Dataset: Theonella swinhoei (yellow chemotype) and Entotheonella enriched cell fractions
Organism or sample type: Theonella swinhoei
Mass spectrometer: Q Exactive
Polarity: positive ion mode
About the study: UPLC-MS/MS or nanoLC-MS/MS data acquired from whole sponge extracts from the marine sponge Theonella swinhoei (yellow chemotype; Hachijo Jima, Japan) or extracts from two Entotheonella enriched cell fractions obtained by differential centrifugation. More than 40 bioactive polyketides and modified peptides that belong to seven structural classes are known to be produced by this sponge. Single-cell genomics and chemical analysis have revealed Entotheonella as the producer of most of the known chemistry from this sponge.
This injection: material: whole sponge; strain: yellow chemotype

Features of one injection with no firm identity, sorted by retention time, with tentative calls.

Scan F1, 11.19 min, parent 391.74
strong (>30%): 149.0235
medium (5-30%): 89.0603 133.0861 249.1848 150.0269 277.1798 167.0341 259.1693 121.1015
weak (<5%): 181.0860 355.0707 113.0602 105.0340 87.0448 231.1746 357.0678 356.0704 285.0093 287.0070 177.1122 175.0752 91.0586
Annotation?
Small ions: 121.1015 C9H13+, 89.0603 C4H9O2+.

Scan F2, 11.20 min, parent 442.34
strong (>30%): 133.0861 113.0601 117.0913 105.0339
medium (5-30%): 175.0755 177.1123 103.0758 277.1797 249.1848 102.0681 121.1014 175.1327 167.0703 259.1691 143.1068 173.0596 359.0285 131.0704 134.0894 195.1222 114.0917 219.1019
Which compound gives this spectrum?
Small ions: 121.1014 C9H13+, 117.0913 C6H13O2+, 114.0917 C6H12NO+, 113.0601 C6H9O2+, 103.0758 C5H11O2+.

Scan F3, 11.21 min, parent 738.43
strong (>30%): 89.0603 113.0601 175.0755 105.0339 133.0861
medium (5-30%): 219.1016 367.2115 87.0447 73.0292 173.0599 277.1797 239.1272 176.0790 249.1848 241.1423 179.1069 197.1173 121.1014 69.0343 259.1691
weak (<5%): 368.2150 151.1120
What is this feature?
Small ions: 121.1014 C9H13+, 113.0601 C6H9O2+, 89.0603 C4H9O2+, 87.0447 C4H7O2+, 73.0292 C3H5O2+, 69.0343 C4H5O+.

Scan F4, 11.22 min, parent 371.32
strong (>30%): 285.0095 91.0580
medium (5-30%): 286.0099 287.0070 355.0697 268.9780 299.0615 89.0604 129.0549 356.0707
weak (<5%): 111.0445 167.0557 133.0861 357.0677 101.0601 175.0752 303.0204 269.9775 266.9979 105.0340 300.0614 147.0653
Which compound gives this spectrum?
Likely siloxane background ion. Estimated probability 0.95.

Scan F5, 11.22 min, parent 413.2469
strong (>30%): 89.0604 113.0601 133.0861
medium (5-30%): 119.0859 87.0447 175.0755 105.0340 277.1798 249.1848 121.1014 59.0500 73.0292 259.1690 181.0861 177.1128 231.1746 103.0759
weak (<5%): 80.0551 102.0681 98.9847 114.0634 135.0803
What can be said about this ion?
Small ions: 121.1014 C9H13+, 119.0859 C9H11+, 113.0601 C6H9O2+, 103.0759 C5H11O2+, 89.0604 C4H9O2+, 87.0447 C4H7O2+, 73.0292 C3H5O2+, 59.0500 C3H7O+.

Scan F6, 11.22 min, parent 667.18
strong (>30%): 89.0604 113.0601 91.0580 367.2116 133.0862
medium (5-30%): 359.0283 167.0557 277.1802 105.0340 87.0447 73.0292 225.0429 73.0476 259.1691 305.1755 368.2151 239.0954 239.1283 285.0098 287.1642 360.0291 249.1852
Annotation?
Small ions: 113.0601 C6H9O2+, 89.0604 C4H9O2+, 87.0447 C4H7O2+, 73.0292 C3H5O2+.

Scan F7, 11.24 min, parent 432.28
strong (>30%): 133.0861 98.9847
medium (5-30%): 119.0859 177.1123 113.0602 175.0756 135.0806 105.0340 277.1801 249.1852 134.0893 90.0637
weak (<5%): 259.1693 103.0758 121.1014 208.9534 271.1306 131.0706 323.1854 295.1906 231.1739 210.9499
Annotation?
Small ions: 135.0806 C9H11O+, 119.0859 C9H11+, 113.0602 C6H9O2+.

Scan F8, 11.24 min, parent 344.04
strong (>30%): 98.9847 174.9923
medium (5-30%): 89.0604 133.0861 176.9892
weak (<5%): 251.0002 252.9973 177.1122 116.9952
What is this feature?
Small ions: 89.0604 C4H9O2+.

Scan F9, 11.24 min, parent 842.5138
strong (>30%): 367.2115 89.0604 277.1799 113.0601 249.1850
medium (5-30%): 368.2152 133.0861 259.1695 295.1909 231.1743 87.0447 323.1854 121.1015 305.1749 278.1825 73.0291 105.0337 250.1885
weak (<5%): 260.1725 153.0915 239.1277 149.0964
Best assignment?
Small ions: 121.1015 C9H13+, 113.0601 C6H9O2+, 89.0604 C4H9O2+, 87.0447 C4H7O2+, 73.0291 C3H5O2+.

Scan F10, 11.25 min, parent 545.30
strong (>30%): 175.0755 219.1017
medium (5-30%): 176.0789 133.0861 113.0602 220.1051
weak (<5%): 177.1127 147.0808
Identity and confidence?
Small ions: 113.0602 C6H9O2+.

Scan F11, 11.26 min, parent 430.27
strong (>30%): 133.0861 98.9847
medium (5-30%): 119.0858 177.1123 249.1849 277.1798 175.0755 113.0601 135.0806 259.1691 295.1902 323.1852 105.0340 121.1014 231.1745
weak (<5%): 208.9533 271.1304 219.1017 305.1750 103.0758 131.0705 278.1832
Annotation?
Small ions: 121.1014 C9H13+, 119.0858 C9H11+, 113.0601 C6H9O2+.

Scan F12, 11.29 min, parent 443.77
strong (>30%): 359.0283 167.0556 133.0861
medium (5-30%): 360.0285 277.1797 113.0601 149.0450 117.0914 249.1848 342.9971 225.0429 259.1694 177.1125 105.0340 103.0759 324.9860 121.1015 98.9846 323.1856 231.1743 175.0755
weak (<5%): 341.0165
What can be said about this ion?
Likely siloxane background ion. Estimated probability 0.95.

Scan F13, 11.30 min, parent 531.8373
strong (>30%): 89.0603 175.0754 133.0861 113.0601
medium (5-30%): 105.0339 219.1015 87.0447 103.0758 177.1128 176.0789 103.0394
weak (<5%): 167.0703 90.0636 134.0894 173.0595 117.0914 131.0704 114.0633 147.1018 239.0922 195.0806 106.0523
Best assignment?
Small ions: 113.0601 C6H9O2+, 103.0758 C5H11O2+, 103.0394 C4H7O3+, 89.0603 C4H9O2+, 87.0447 C4H7O2+.

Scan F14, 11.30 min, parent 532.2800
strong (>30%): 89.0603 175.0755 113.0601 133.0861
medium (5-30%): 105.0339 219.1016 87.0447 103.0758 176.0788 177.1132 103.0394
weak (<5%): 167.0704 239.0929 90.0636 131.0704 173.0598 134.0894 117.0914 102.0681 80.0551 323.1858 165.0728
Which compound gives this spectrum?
Small ions: 113.0601 C6H9O2+, 103.0758 C5H11O2+, 103.0394 C4H7O3+, 89.0603 C4H9O2+, 87.0447 C4H7O2+.

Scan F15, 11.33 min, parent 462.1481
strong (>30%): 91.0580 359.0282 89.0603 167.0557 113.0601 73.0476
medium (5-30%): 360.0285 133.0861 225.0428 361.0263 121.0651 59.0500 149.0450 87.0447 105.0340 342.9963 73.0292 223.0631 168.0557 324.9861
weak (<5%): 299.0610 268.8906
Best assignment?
Likely siloxane background ion. Estimated probability 0.95.

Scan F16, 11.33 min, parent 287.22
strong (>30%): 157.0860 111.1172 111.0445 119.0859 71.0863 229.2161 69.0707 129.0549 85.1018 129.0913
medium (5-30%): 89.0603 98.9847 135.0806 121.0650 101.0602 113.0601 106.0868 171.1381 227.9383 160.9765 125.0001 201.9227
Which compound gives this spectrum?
Small ions: 129.0913 C7H13O2+, 129.0549 C6H9O3+, 85.1018 C6H13+, 71.0863 C5H11+, 69.0707 C5H9+.

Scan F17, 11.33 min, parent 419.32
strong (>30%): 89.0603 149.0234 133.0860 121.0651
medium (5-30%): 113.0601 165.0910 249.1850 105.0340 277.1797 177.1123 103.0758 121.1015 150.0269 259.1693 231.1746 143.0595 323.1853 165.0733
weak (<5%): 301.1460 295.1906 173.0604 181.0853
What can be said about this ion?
Small ions: 121.1015 C9H13+, 121.0651 C8H9O+, 113.0601 C6H9O2+, 103.0758 C5H11O2+, 89.0603 C4H9O2+.

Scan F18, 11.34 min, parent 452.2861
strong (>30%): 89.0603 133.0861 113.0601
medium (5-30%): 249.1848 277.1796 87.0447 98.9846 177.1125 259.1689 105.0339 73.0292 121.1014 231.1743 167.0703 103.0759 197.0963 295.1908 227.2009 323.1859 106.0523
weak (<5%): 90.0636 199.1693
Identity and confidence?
Small ions: 121.1014 C9H13+, 113.0601 C6H9O2+, 103.0759 C5H11O2+, 89.0603 C4H9O2+, 87.0447 C4H7O2+, 73.0292 C3H5O2+.

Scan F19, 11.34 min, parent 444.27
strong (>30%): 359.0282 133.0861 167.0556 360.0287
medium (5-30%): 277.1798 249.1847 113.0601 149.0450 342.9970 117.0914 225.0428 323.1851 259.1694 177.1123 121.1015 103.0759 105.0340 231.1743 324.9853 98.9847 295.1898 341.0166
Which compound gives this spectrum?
Small ions: 121.1015 C9H13+, 117.0914 C6H13O2+, 113.0601 C6H9O2+, 103.0759 C5H11O2+.

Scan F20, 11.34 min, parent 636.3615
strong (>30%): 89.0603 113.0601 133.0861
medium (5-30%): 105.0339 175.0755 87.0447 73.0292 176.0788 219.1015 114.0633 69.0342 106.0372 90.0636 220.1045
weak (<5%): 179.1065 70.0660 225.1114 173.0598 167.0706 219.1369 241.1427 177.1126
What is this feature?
Small ions: 113.0601 C6H9O2+, 89.0603 C4H9O2+, 87.0447 C4H7O2+, 73.0292 C3H5O2+, 69.0342 C4H5O+.

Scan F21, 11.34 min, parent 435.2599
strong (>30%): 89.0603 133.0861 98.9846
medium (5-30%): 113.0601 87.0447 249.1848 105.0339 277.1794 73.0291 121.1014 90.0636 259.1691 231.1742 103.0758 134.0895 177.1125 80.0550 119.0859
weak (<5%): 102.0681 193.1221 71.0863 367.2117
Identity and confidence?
Small ions: 121.1014 C9H13+, 119.0859 C9H11+, 113.0601 C6H9O2+, 103.0758 C5H11O2+, 89.0603 C4H9O2+, 87.0447 C4H7O2+, 73.0291 C3H5O2+.

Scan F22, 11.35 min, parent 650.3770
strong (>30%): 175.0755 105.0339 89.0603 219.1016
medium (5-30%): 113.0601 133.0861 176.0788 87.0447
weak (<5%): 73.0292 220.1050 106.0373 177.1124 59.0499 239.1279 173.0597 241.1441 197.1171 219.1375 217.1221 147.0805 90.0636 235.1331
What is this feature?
Small ions: 113.0601 C6H9O2+, 89.0603 C4H9O2+, 87.0447 C4H7O2+.
